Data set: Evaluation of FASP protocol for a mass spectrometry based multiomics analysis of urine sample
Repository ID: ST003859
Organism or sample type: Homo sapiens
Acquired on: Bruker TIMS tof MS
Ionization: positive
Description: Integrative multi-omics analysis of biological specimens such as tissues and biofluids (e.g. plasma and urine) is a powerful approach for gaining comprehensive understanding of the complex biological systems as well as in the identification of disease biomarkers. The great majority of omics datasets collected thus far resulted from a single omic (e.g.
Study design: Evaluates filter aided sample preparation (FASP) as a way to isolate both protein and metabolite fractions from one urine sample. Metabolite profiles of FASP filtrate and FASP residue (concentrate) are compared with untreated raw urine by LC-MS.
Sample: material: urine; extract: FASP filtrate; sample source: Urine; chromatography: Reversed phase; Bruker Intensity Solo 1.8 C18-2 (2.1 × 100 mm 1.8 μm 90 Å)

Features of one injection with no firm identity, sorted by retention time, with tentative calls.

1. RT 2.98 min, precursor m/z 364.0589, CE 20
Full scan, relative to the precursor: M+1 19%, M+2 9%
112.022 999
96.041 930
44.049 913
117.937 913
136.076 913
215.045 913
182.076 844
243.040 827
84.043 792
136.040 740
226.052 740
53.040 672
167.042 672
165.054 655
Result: Low-mass fragments fit 53.040 C4H5+, 44.049 C2H6N+. No formula scored well. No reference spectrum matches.

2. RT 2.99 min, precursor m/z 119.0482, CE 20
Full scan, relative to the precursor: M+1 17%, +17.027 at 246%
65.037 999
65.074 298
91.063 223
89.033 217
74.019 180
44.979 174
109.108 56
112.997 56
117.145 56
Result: Ion C8H7O+, likely [M+H]+ of C8H6O; structure open. Some main peaks are unassigned, so the spectrum may be mixed.

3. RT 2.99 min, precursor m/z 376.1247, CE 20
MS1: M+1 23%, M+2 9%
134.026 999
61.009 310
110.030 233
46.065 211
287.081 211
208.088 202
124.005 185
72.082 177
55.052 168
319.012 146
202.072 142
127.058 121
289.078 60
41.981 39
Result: Low-mass fragments fit 72.082 C4H10N+, 55.052 C4H7+, 46.065 C2H8N+. No formula scored well. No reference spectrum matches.

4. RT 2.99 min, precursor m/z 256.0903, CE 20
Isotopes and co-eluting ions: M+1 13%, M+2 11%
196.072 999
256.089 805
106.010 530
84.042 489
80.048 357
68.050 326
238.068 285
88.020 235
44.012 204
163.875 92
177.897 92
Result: Precursor loses C2H4O2 to 196.072. Low-mass fragments fit 68.050 C4H6N+. No formula scored well. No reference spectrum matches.

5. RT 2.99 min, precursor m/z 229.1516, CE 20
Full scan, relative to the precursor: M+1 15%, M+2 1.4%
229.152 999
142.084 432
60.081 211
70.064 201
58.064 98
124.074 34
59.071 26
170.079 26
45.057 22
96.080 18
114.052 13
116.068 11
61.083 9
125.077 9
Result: [M]+ of C11H21N2O3; best candidate, uncertain: Tmap, CC(C(=O)N1CCCC1C(=O)[O-])[N+](C)(C)C. Class: Carboxylic acids and derivatives.
Assigned peaks: m/z 58.064 C3H8N+; m/z 60.081 C3H10N+; m/z 70.064 C4H8N+; m/z 96.080 C6H10N+; m/z 124.074 C7H10NO+; m/z 142.084 C7H12NO2+; m/z 170.079 C8H12NO3+; m/z 229.152 C11H21N2O3+ precursor
Chance of each structure for C11H20N2O3 [M]+: Tmap, CC(C(=O)N1CCCC1C(=O)[O-])[N+](C)(C)C 0.70; something else 0.30

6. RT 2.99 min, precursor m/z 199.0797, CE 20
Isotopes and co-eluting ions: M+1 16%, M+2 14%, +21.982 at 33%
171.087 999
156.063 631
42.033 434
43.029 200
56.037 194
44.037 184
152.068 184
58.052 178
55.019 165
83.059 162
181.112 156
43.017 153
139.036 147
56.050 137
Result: Ion C7H11N4O3+, likely [M+H]+ of C7H10N4O3; structure open.
Assigned peaks: m/z 42.033 C2H4N+; m/z 43.017 C2H3O+; m/z 55.019 C3H3O+; m/z 56.050 C3H6N+; m/z 83.059 C4H7N2+; m/z 171.087 C6H11N4O2+
Chance of each structure for C7H10N4O3 [M+H]+: N-(2-amino-4,6-dimethoxypyrimidin-5-yl)formamide, COc1nc(N)nc(OC)c1NC=O 0.07; 6-Amino-5-formamido-1,3-dimethyluracil, Cn1c(N)c(NC=O)c(=O)n(C)c1=O 0.04; something else 0.89

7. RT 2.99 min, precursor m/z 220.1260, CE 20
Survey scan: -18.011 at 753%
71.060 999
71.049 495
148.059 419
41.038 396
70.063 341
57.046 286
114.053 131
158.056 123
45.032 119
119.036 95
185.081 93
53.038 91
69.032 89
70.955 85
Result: Best ion formula, uncertain: C8H18N3O4+. This ion alone may not settle the call.
Assigned peaks: m/z 41.038 C3H5+; m/z 45.032 C2H5O+; m/z 53.038 C4H5+; m/z 69.032 C4H5O+; m/z 70.063 C4H8N+; m/z 71.049 C4H7O+; m/z 71.060 C3H7N2+; m/z 114.053 C5H8NO2+; m/z 148.059 C5H10NO4+; m/z 158.056 C5H8N3O3+

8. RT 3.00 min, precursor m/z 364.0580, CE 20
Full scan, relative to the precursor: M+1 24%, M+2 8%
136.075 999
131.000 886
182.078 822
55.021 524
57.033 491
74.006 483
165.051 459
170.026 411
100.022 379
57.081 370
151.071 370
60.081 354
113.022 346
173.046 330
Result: Low-mass fragments fit 60.081 C3H10N+, 57.033 C3H5O+. No formula scored well. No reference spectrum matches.

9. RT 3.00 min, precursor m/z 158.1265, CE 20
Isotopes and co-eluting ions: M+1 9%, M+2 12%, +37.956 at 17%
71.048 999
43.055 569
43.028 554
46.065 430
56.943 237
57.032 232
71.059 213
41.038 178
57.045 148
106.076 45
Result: Best ion formula, uncertain: C7H16N3O+. A better scan would help confirm this.
Assigned peaks: m/z 41.038 C3H5+; m/z 43.055 C3H7+; m/z 46.065 C2H8N+; m/z 57.045 C2H5N2+; m/z 71.048 C4H7O+; m/z 71.059 C3H7N2+

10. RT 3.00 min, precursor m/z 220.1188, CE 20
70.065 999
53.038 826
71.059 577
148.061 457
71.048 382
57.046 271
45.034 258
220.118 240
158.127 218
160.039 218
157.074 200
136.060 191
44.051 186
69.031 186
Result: Ranked ion formulas (unconfirmed): C10H14N5O+, score 0.61. Under C10H14N5O+: assigned ions: 148.061 C6H6N5+, 136.060 C5H6N5+, 71.059 C3H7N2+, 71.048 C4H7O+, 70.065 C4H8N+, 57.046 C2H5N2+, 53.038 C4H5+, 45.034 C2H5O+, 44.051 C2H6N+. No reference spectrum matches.

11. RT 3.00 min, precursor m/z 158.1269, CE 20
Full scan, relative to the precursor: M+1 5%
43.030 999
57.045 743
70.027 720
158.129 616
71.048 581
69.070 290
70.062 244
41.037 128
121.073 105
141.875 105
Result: Composition C7H16N3O+; not identified further. A better scan would help confirm this.
Assigned peaks: m/z 41.037 C3H5+; m/z 57.045 C2H5N2+; m/z 69.070 C5H9+; m/z 70.027 C3H4NO+; m/z 158.129 C7H16N3O+ precursor

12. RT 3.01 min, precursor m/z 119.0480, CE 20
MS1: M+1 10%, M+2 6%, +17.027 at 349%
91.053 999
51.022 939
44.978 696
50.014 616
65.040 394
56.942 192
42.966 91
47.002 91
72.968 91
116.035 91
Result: Ion C8H7O+, likely [M+H]+ of C8H6O; structure open.
Assigned peaks: m/z 51.022 C4H3+; m/z 65.040 C5H5+; m/z 91.053 C7H7+
Chance of each structure for C8H6O [M+H]+: Benzofuran, c1ccc2occc2c1 0.26; 4-but-3-en-1-ynoxybut-1-en-3-yne, C=CC#COC#CC=C 0.03; 6-methylcyclohexa-1,5-dien-3-yne-1-carbaldehyde, Cc1cc#ccc1C=O 0.03; something else 0.68

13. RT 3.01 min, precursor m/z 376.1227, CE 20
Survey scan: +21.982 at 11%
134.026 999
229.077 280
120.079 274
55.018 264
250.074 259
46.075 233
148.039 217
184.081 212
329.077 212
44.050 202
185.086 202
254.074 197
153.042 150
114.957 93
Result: Low-mass fragments fit 55.018 C3H3O+, 44.050 C2H6N+. No formula scored well. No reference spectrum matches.

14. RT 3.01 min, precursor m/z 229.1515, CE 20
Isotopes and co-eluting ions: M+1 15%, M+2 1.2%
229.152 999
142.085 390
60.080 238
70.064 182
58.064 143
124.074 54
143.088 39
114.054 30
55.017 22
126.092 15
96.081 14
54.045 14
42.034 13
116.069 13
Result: [M]+ of C11H21N2O3; best candidate, uncertain: Tmap, CC(C(=O)N1CCCC1C(=O)[O-])[N+](C)(C)C.
Assigned peaks: m/z 55.017 C3H3O+; m/z 58.064 C3H8N+; m/z 60.080 C3H10N+; m/z 70.064 C4H8N+; m/z 114.054 C5H8NO2+; m/z 124.074 C7H10NO+; m/z 142.085 C7H12NO2+; m/z 229.152 C11H21N2O3+ precursor
Chance of each structure for C11H20N2O3 [M]+: Tmap, CC(C(=O)N1CCCC1C(=O)[O-])[N+](C)(C)C 0.69; something else 0.31

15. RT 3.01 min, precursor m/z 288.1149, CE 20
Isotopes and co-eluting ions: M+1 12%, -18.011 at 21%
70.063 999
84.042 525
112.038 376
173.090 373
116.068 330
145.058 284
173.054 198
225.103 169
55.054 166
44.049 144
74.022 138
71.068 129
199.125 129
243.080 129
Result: Ion C11H18N3O6+, likely [M+H]+ of C11H17N3O6; structure open. A better scan would help confirm this.
Assigned peaks: m/z 44.049 C2H6N+; m/z 55.054 C4H7+; m/z 70.063 C4H8N+; m/z 74.022 C2H4NO2+; m/z 84.042 C4H6NO+; m/z 112.038 C5H6NO2+; m/z 173.054 C6H9N2O4+; m/z 173.090 C7H13N2O3+
Chance of each structure for C11H17N3O6 [M+H]+: Asp-Gly-Pro, NC(CC(=O)O)C(=O)NCC(=O)N1CCCC1C(=O)O 0.20; NC(CC(=O)NCC(=O)N1CCCC1C(=O)O)C(=O)O (in silico) 0.12; something else 0.68

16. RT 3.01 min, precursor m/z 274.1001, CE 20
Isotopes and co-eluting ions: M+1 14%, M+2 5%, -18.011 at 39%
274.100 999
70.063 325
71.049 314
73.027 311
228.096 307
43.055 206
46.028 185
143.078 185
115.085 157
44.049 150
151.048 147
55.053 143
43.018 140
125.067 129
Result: Precursor loses CH2O2 to 228.096. Low-mass fragments fit 115.085 C5H11N2O+, 73.027 C3H5O2+, 55.053 C4H7+, 44.049 C2H6N+, 43.055 C3H7+, 43.018 C2H3O+. No formula scored well. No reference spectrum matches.

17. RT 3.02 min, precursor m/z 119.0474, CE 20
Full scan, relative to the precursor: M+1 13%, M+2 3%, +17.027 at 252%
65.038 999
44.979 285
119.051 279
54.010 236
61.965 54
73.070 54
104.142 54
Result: Best ion formula, uncertain: C8H7O+. A better scan would help confirm this.
Assigned peaks: m/z 65.038 C5H5+
Chance of each structure: Phenylacetic acid, O=C(O)Cc1ccccc1 as [M+H-H2O]+ 0.08; Benzofuran, c1ccc2occc2c1 as [M+H]+ 0.05; something else 0.87

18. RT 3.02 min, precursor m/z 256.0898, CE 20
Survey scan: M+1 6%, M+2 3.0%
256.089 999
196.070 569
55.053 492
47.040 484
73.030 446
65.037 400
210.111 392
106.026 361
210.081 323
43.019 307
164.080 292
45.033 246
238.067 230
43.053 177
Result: Precursor loses C2H4O2 to 196.070. Low-mass fragments fit 73.030 C3H5O2+, 55.053 C4H7+, 45.033 C2H5O+, 43.053 C3H7+, 43.019 C2H3O+. No formula scored well. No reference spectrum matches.

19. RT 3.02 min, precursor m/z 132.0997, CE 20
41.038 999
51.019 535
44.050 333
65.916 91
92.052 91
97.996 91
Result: Tentatively Leucine, CC(C)CC(N)C(=O)O or a related isomer (C6H13NO2, [M+H]+). A better scan would help confirm this.
Assigned peaks: m/z 41.038 C3H5+; m/z 44.050 C2H6N+
Chance of each structure for C6H13NO2 [M+H]+: Leucine, CC(C)CC(N)C(=O)O 0.67; Norleucine, CCCCC(N)C(=O)O 0.03; something else 0.30

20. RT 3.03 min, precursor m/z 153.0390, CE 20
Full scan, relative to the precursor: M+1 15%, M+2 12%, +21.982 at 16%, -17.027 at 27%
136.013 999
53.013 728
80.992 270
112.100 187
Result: Ion C5H5N4O2+, likely [M+H]+ of C5H4N4O2; structure open.
Assigned peaks: m/z 53.013 C2HN2+
Chance of each structure for C5H4N4O2 [M+H]+: Oxypurinol, O=c1nc2[nH][nH]cc-2c(=O)[nH]1 0.48; 7-hydroxy-1H-purin-6-one, O=c1[nH]cnc2ncn(O)c12 0.05; something else 0.47

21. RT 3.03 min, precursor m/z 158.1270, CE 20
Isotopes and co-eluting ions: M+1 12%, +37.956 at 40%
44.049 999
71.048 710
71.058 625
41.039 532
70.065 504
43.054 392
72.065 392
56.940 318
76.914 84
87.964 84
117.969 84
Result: Composition C7H16N3O+; not identified further. A better scan would help confirm this.
Assigned peaks: m/z 41.039 C3H5+; m/z 43.054 C3H7+; m/z 44.049 C2H6N+; m/z 70.065 C4H8N+; m/z 71.048 C4H7O+

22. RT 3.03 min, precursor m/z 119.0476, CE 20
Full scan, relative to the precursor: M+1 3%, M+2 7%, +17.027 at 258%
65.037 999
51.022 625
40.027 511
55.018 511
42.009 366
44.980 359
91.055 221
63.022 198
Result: Best ion formula, uncertain: C8H7O+. A better scan would help confirm this.
Assigned peaks: m/z 51.022 C4H3+; m/z 55.018 C3H3O+; m/z 63.022 C5H3+; m/z 65.037 C5H5+; m/z 91.055 C7H7+
Chance of each structure for C8H6O [M+H]+: Benzofuran, c1ccc2occc2c1 0.35; 4-but-3-en-1-ynoxybut-1-en-3-yne, C=CC#COC#CC=C 0.03; 6-methylcyclohexa-1,5-dien-3-yne-1-carbaldehyde, Cc1cc#ccc1C=O 0.03; something else 0.59

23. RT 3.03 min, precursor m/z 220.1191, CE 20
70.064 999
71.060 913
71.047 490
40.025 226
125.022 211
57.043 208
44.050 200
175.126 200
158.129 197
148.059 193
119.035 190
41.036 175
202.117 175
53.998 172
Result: Low-mass fragments fit 71.060 C3H7N2+, 70.064 C4H8N+, 57.043 C2H5N2+, 44.050 C2H6N+. Possible markers: 70.064 (proline immonium). Ranked ion formulas (unconfirmed): C10H14N5O+, score 0.30. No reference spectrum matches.

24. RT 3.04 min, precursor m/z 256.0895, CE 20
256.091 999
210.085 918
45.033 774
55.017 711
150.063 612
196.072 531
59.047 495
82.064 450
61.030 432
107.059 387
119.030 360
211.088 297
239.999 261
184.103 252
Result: Precursor loses CH2O2 to 210.085. Low-mass fragments fit 61.030 C2H5O2+, 59.047 C3H7O+, 55.017 C3H3O+, 45.033 C2H5O+. Ranked ion formulas (unconfirmed): C10H14N3O5+, score 0.30. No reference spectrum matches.

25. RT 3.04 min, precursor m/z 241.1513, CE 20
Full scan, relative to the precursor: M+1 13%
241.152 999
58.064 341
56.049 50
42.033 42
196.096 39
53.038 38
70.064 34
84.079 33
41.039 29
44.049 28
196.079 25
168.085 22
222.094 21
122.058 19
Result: Best ion formula, uncertain: C12H21N2O3+. A better scan would help confirm this.
Assigned peaks: m/z 41.039 C3H5+; m/z 42.033 C2H4N+; m/z 44.049 C2H6N+; m/z 53.038 C4H5+; m/z 56.049 C3H6N+; m/z 58.064 C3H8N+; m/z 70.064 C4H8N+; m/z 84.079 C5H10N+; m/z 122.058 C7H8NO+; m/z 196.096 C10H14NO3+; m/z 241.152 C12H21N2O3+ precursor

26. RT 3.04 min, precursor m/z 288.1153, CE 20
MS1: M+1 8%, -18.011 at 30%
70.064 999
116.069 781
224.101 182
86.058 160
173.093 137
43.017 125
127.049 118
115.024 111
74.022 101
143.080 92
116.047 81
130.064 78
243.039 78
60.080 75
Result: Ion C11H18N3O6+, likely [M+H]+ of C11H17N3O6; structure open. A better scan would help confirm this.
Assigned peaks: m/z 43.017 C2H3O+; m/z 60.080 C3H10N+; m/z 70.064 C4H8N+; m/z 74.022 C2H4NO2+; m/z 86.058 C4H8NO+; m/z 116.069 C5H10NO2+; m/z 127.049 C5H7N2O2+; m/z 130.064 C9H8N+; m/z 143.080 C6H11N2O2+; m/z 173.093 C7H13N2O3+; m/z 224.101 C10H14N3O3+
Chance of each structure for C11H17N3O6 [M+H]+: Asp-Gly-Pro, NC(CC(=O)O)C(=O)NCC(=O)N1CCCC1C(=O)O 0.20; NC(CC(=O)NCC(=O)N1CCCC1C(=O)O)C(=O)O (in silico) 0.12; something else 0.68

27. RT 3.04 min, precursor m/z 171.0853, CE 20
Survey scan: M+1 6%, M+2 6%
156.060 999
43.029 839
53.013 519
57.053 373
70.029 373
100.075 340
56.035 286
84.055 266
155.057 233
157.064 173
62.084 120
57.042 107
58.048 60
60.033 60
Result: Composition C6H11N4O2+; not identified further. A better scan would help confirm this.
Assigned peaks: m/z 53.013 C2HN2+; m/z 70.029 C3H4NO+; m/z 84.055 C3H6N3+; m/z 100.075 C5H10NO+; m/z 155.057 C5H7N4O2+

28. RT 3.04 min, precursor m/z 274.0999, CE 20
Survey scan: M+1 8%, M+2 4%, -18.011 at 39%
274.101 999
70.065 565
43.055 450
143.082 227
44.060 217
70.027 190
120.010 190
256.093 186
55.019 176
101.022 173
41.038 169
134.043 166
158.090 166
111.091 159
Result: Low-mass fragments fit 70.065 C4H8N+, 70.027 C3H4NO+, 55.019 C3H3O+, 43.055 C3H7+, 41.038 C3H5+. Possible markers: 70.065 (proline immonium). Ranked ion formulas (unconfirmed): C10H16N3O6+, score 0.33. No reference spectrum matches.

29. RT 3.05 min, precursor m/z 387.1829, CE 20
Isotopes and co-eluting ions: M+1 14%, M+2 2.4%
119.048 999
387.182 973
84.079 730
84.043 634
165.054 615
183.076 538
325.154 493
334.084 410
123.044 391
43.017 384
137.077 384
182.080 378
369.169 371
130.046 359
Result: Low-mass fragments fit 84.079 C5H10N+, 43.017 C2H3O+. Possible markers: 84.079 (lysine or pipecolate immonium). No formula scored well. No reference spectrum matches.
